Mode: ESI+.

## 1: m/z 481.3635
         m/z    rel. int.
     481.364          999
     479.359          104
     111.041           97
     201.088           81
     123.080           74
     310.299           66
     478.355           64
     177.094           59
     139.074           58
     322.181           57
Ion formula probably C30H50NaO3+. Another ion of the same compound would help confirm this. Elutes at 10.0 min.

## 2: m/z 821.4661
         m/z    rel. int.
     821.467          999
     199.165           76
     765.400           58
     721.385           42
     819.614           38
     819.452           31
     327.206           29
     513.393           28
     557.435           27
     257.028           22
Ion formula probably C42H70NaO14+. A better scan would help confirm this. Elutes at 10.0 min.

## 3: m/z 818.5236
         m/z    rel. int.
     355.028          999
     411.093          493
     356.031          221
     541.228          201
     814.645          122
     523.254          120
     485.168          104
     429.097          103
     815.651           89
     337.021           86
Ion formula probably C42H76NO14+. Another ion of the same compound would help confirm this. Estimated probability 0.78. Elutes at 10.2 min.
Annotated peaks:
355.028 C14H11O11+
411.093 C18H19O11+

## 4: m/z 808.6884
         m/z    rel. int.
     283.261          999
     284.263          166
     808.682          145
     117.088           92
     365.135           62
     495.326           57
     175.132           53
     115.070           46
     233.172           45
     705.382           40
Tentatively CCCCCCCCCCCCCCCC(=O)OCCOCCOCCOCCOCCOCCOCCOCCOCCCCCCCCCCCCC or a related isomer (C45H90O10, [M+NH4]+). Estimated probability 0.59. Elutes at 10.0 min.
Annotated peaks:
175.132 C9H19O3+
283.261 C18H35O2+
808.682 precursor
Structure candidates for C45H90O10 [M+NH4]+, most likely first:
CCCCCCCCCCCCCCCC(=O)OCCOCCOCCOCCOCCOCCOCCOCCOCCCCCCCCCCCCC 0.59
not listed 0.41

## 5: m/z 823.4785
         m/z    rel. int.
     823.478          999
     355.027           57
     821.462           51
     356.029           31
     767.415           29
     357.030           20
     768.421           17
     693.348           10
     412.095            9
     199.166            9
Ion formula probably C42H72NaO14+. A better scan would help confirm this. Estimated probability 0.85. Elutes at 10.1 min.
Annotated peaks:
767.415 C38H64NaO14+ loss of C4H8
768.421 C38H65NaO14+•
823.478 precursor

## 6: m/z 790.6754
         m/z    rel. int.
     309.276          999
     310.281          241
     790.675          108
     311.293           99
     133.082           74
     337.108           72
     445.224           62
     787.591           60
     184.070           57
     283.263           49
Ion formula probably C45H92NO9+. Elutes at 10.0 min.

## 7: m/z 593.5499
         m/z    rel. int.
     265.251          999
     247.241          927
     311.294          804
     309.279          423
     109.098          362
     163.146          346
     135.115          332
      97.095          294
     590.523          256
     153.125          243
The ion is C38H73O4+. Much of the strong signal is not assigned to this ion. Elutes at 9.6 min.

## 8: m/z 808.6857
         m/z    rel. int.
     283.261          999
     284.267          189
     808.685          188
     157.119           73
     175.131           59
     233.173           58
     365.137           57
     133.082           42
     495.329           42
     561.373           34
Tentatively CCCCCCCCCCCCCCCC(=O)OCCOCCOCCOCCOCCOCCOCCOCCOCCCCCCCCCCCCC or a related isomer (C45H90O10, [M+NH4]+). A better scan would help confirm this. Estimated probability 0.58. Elutes at 10.0 min.
Annotated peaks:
283.261 C18H35O2+
808.685 precursor
Structure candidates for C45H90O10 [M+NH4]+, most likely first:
CCCCCCCCCCCCCCCC(=O)OCCOCCOCCOCCOCCOCCOCCOCCOCCCCCCCCCCCCC 0.58
not listed 0.42

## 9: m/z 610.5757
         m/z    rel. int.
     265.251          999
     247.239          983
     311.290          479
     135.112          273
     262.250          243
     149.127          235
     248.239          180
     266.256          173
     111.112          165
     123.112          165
Tentatively 8-[(Z)-octadec-9-enoyl]oxyicosanoic acid, CCCCCCCCC=CCCCCCCCC(=O)OC(CCCCCCCCCCCC)CCCCCCC(=O)O or a related isomer (C38H72O4, [M+NH4]+). Much of the strong signal is not assigned to this ion. Elutes at 10.1 min.

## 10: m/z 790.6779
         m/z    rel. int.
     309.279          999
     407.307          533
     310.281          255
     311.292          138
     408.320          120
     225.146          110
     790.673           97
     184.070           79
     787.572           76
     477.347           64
Ion formula probably C45H92NO9+. A better scan would help confirm this. Estimated probability 0.71. Elutes at 10.0 min.
Annotated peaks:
309.279 C20H37O2+
408.320 C25H44O4+•
790.673 precursor

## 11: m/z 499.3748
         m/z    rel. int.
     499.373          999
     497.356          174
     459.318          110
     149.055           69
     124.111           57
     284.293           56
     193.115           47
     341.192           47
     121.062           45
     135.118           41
Ion formula probably C30H52NaO4+. Elutes at 9.4 min.

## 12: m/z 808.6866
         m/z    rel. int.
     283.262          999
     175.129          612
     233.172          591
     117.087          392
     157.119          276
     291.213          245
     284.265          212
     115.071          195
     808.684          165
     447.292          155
Ion formula probably C45H94NO10+. A better scan would help confirm this. Much of the strong signal is not assigned to this ion. Elutes at 9.9 min.

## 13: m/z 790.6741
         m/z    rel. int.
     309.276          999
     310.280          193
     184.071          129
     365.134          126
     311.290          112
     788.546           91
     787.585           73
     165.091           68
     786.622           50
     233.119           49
Ion formula probably C45H92NO9+. A better scan would help confirm this. Elutes at 10.2 min.

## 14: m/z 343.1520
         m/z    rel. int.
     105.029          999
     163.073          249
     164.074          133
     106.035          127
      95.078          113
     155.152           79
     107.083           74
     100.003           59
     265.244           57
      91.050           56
The ion is C20H23O5+. Much of the strong signal is not assigned to this ion. Elutes at 9.2 min.

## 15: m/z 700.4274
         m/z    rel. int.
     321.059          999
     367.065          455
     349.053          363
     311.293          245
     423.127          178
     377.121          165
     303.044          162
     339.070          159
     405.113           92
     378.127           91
Ion C36H62NO12+, likely [M+NH4]+ of C36H58O12; structure open. Estimated probability 0.71. Elutes at 9.4 min.
Annotated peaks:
311.293 C20H39O2+
321.059 C15H13O8+
339.070 C15H15O9+
349.053 C16H13O9+
367.065 C16H15O10+
377.121 C19H21O8+

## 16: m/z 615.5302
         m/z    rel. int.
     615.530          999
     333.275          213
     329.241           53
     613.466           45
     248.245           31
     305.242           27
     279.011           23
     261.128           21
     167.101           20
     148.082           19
Ion formula probably C38H72NaO4+. Estimated probability 0.58. Elutes at 9.6 min.
Annotated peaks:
333.275 C20H38NaO2+
615.530 precursor
Structure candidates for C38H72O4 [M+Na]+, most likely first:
ethyl (E)-18-octadecanoyloxyoctadec-9-enoate, CCCCCCCCCCCCCCCCCC(=O)OCCCCCCCCC=CCCCCCCCC(=O)OCC 0.07
2-[(Z)-octadec-9-enoyl]oxyethyl octadecanoate, CCCCCCCCC=CCCCCCCCC(=O)OCCOC(=O)CCCCCCCCCCCCCCCCC 0.03
not listed 0.90

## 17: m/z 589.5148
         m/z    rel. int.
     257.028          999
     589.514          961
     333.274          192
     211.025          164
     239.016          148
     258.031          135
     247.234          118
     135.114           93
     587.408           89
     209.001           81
The ion is C36H70NaO4+. Another ion of the same compound would help confirm this. Much of the strong signal is not assigned to this ion. Elutes at 9.3 min.

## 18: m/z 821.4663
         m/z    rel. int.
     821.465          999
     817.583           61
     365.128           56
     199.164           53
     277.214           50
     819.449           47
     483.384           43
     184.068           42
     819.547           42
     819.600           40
Ion formula probably C42H70NaO14+. A better scan would help confirm this. Elutes at 9.9 min.

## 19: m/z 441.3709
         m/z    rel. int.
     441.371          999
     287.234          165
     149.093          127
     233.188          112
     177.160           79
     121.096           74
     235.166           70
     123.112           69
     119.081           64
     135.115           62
The ion is C30H49O2+. A better scan would help confirm this. Elutes at 9.4 min.

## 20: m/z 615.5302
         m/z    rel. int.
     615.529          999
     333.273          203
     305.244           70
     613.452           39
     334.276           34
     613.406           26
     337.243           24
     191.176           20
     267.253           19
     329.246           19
The ion is C38H72NaO4+. Another ion of the same compound would help confirm this. Elutes at 9.6 min.

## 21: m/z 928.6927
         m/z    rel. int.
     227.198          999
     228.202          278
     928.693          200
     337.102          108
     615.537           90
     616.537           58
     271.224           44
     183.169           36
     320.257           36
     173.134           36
The ion is C48H98NO15+. A better scan would help confirm this. Much of the strong signal is not assigned to this ion. Elutes at 10.3 min.

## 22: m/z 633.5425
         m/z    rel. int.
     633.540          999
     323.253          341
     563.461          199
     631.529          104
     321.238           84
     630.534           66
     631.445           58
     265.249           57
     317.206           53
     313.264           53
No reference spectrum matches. No formula scored well. Elutes at 10.2 min.

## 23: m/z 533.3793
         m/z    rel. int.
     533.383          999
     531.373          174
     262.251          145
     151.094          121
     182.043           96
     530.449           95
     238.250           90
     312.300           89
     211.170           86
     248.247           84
Ion formula probably C30H54NaO6+. Another ion of the same compound would help confirm this. Elutes at 10.0 min.

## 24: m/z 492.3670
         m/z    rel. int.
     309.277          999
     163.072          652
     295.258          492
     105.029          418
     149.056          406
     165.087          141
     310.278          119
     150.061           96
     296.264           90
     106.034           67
Ion formula probably C29H50NO5+. A better scan would help confirm this. Much of the strong signal is not assigned to this ion. Elutes at 10.2 min.

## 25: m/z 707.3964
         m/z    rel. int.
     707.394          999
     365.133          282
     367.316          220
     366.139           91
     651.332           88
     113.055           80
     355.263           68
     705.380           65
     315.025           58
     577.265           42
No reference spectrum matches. No formula scored well. Precursor loses C4H8 to 651.332. Elutes at 9.5 min.

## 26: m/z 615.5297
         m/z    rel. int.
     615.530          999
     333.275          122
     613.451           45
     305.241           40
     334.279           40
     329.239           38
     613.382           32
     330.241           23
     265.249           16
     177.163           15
Ion formula probably C38H72NaO4+. Elutes at 9.5 min.

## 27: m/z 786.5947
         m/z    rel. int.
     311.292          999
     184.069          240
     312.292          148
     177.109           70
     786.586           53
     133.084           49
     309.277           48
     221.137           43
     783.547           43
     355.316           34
The ion is C44H85NO8P+. A better scan would help confirm this. Elutes at 9.3 min.

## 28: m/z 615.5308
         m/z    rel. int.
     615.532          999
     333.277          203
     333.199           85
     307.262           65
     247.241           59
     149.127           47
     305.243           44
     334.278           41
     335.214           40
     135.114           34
Tentatively 2-[(Z)-octadec-9-enoyl]oxyicosanoic acid, CCCCCCCCC=CCCCCCCCC(=O)OC(CCCCCCCCCCCCCCCCCC)C(=O)O or a related isomer (C38H72O4, [M+Na]+). Another ion of the same compound would help confirm this. Estimated probability 0.57. Elutes at 10.2 min.
Annotated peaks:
247.241 C18H31+
305.243 C18H34NaO2+
307.262 C20H35O2+
615.532 precursor

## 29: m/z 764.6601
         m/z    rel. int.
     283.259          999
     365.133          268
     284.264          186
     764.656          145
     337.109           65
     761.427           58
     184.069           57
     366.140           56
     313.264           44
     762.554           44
Ion formula probably C43H90NO9+. A better scan would help confirm this. Much of the strong signal is not assigned to this ion. Elutes at 9.9 min.

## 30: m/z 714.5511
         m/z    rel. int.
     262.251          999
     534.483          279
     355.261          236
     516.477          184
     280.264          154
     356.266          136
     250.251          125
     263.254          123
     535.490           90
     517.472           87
Ion C40H76NO9+, likely [M+H]+ of C40H75NO9; structure open. Class: Sphingolipids. Estimated probability 0.93. Elutes at 10.0 min.
Annotated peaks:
250.251 C17H32N+
262.251 C18H32N+
280.264 C18H34NO+
355.261 C24H35O2+
516.477 C34H62NO2+

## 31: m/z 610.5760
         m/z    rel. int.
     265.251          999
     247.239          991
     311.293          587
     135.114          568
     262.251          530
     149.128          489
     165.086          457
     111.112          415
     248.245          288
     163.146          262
The ion is C38H76NO4+. Much of the strong signal is not assigned to this ion. Elutes at 9.6 min.

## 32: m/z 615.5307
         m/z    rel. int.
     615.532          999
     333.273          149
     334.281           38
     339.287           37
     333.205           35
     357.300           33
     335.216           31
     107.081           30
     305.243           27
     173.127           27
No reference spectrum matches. Ranked ion formulas (unconfirmed): C35H71N2O6+ (71% of fragment height). Fragments with one fitting formula: 107.081 C3H11N2O2+. Elutes at 10.1 min.

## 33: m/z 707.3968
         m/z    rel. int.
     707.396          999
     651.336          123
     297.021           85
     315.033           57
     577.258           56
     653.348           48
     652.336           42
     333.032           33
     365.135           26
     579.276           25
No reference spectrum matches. Ranked ion formulas (unconfirmed): C36H60NaO12+ (80% of fragment height). Precursor loses C4H8 to 651.336. Elutes at 9.6 min.

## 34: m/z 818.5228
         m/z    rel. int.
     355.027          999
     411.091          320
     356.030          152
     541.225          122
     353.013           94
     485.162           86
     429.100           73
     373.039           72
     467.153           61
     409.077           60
Ion formula probably C42H76NO14+. Another ion of the same compound would help confirm this. Estimated probability 0.83. Elutes at 10.1 min.
Annotated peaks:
353.013 C14H9O11+
355.027 C14H11O11+
373.039 C14H13O12+
409.077 C18H17O11+
411.091 C18H19O11+
429.100 C18H21O12+

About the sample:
Organism or sample type: Homo sapiens
Instrument: maXis
Study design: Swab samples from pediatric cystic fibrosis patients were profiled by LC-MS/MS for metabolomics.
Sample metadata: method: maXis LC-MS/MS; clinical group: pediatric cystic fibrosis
Data set: Pediatric CF samples
Tags: Cystic fibrosis, pediatric
Repository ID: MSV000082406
